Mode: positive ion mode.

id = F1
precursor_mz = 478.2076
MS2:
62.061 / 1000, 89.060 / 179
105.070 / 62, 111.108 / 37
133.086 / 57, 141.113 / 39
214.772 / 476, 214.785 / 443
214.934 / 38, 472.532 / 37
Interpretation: Fragments with one fitting formula: 133.086 C6H13O3+, 105.070 C8H9+, 89.060 C4H9O2+, 62.061 C2H8NO+.
